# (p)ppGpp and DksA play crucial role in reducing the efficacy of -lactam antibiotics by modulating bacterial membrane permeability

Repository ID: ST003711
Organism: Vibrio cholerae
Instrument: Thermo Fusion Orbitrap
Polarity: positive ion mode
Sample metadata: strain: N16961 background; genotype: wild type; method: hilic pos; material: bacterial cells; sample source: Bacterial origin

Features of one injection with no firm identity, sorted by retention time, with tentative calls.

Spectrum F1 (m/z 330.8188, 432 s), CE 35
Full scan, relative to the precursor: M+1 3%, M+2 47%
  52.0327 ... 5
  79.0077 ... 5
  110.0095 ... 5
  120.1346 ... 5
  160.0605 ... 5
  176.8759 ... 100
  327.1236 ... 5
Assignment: Reads as inorganic or metal-containing ion. This scan alone may not settle the call. (p = 0.78)

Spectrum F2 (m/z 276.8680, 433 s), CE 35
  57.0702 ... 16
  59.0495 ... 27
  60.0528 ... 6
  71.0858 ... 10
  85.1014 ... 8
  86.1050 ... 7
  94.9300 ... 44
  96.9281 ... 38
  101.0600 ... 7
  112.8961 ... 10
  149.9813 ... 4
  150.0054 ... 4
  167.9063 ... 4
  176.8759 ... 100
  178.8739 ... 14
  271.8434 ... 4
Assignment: Fragments with one fitting formula: 71.0858 C5H11+, 59.0495 C3H7O+, 57.0702 C4H9+. The spectrum may be mixed.

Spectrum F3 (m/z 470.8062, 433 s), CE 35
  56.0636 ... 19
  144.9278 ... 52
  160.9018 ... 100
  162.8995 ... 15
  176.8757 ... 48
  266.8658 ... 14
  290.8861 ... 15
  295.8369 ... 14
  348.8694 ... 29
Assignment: Reads as inorganic or metal-containing ion. (p = 0.80) The spectrum may be mixed.

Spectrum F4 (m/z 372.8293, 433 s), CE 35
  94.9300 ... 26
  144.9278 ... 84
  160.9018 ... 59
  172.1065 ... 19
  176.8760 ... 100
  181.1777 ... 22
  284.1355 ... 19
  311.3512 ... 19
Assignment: Reads as inorganic or metal-containing ion. (p = 0.80) The spectrum may be mixed.

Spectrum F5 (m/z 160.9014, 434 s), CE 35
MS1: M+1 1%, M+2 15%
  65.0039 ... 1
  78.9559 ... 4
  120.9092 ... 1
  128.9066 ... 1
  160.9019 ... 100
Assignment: Reads as inorganic or metal-containing ion. (p = 0.65)

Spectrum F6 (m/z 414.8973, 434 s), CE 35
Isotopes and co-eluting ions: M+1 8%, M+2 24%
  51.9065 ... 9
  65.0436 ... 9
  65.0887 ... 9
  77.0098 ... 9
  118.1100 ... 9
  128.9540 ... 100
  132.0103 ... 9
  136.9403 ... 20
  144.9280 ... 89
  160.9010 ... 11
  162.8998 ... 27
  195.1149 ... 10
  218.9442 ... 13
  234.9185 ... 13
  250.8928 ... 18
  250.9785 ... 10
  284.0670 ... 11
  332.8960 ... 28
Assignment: Reads as inorganic or metal-containing ion. (p = 0.80)

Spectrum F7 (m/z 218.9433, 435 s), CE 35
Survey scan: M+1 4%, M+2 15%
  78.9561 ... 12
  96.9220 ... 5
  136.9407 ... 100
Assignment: Reads as inorganic or metal-containing ion. (p = 0.80)

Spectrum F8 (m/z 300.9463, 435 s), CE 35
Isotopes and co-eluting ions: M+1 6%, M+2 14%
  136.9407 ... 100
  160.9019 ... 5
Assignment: Probably not a sample metabolite as such: salt cluster ion, C6H9O6Na2K2+. (p = 0.97)

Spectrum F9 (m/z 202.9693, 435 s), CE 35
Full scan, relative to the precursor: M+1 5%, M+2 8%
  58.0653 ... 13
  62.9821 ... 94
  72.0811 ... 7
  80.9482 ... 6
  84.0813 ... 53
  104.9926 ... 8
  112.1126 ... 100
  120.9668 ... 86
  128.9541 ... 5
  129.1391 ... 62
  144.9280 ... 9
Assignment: Probably not a sample metabolite as such: salt cluster ion, C4H6O4Na2K+. (p = 0.95)

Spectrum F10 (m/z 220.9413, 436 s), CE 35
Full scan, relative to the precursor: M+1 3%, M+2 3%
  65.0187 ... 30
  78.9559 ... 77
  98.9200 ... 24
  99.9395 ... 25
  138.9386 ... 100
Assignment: Reads as inorganic or metal-containing ion. (p = 0.65)

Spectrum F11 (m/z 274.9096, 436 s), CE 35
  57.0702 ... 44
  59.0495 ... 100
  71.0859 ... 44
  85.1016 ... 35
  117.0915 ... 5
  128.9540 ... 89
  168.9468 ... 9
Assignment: Fragments with one fitting formula: 71.0859 C5H11+, 59.0495 C3H7O+, 57.0702 C4H9+. The spectrum may be mixed.

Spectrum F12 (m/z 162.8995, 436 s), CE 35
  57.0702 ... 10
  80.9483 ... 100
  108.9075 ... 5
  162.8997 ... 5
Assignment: Reads as inorganic or metal-containing ion. (p = 0.65)

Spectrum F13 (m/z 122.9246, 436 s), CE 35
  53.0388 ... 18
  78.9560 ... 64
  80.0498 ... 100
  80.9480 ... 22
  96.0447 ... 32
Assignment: Not annotated. The spectrum may be mixed.

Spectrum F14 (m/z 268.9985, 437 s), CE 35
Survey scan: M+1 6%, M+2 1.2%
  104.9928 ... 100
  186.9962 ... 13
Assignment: Probably not a sample metabolite as such: salt cluster ion, C6H9O6Na4+. (p = 0.97)

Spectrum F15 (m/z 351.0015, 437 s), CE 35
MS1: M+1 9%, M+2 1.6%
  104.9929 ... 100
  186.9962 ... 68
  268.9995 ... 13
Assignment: Probably not a sample metabolite as such: salt cluster ion, C8H12O8Na5+. (p = 0.97)
